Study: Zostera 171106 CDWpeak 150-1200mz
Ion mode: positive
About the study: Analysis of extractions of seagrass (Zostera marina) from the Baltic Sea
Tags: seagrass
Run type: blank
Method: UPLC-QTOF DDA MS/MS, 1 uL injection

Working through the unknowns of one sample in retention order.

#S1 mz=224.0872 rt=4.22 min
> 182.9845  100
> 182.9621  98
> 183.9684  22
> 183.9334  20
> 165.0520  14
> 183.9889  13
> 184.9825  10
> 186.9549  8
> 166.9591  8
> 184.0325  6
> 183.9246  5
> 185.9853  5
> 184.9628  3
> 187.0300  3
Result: Reads as inorganic or metal-containing ion.

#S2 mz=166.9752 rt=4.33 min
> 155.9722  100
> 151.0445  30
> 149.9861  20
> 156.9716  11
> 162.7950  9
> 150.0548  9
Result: Reads as inorganic or metal-containing ion.

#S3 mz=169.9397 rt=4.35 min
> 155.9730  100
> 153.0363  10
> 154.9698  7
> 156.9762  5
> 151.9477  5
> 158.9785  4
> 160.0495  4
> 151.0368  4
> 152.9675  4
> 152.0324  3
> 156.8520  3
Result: Reads as inorganic or metal-containing ion. This scan alone may not settle the call.

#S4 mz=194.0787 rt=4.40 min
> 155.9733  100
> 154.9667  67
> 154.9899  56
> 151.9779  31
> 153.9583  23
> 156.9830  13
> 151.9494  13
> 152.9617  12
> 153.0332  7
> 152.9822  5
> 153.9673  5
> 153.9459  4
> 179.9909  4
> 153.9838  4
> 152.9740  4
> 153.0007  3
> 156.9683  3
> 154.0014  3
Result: Reads as inorganic or metal-containing ion. This scan alone may not settle the call.

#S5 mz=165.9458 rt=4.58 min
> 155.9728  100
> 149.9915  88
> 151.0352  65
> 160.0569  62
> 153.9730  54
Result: Reads as inorganic or metal-containing ion. This scan alone may not settle the call.

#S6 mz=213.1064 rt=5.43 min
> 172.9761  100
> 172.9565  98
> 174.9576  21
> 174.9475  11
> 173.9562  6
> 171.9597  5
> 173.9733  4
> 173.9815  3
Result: Reads as inorganic or metal-containing ion.

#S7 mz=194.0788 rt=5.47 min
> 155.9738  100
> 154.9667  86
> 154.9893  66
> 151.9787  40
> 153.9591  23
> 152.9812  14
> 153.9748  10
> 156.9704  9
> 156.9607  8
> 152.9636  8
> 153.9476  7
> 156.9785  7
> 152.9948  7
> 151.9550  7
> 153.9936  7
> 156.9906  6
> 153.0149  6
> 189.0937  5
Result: Reads as inorganic or metal-containing ion. This scan alone may not settle the call.

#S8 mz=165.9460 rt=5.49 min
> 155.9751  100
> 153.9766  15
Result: Reads as inorganic or metal-containing ion. This scan alone may not settle the call.

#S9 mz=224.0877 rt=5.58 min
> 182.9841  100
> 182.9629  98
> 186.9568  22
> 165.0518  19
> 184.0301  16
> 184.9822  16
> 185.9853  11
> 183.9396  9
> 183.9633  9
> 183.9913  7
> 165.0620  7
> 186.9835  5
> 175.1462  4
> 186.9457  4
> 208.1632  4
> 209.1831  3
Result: Reads as inorganic or metal-containing ion.

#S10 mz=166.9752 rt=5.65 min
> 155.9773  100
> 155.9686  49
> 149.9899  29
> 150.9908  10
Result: Reads as inorganic or metal-containing ion. This scan alone may not settle the call.

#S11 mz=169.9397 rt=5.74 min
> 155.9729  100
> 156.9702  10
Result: Reads as inorganic or metal-containing ion. This scan alone may not settle the call.

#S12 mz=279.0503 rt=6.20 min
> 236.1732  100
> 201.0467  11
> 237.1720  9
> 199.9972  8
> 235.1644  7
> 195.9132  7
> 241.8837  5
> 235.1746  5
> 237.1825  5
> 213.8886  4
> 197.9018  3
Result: Reads as inorganic or metal-containing ion. This scan alone may not settle the call.

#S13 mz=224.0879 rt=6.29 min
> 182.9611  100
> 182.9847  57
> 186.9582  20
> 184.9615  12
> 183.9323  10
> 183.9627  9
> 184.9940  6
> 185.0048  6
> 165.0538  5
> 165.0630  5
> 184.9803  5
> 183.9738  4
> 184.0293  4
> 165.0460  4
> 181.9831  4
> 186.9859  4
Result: Reads as inorganic or metal-containing ion.

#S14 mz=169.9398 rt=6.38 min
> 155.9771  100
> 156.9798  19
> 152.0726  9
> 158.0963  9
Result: Reads as inorganic or metal-containing ion.

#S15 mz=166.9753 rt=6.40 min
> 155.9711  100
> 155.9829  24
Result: Reads as inorganic or metal-containing ion. This scan alone may not settle the call.
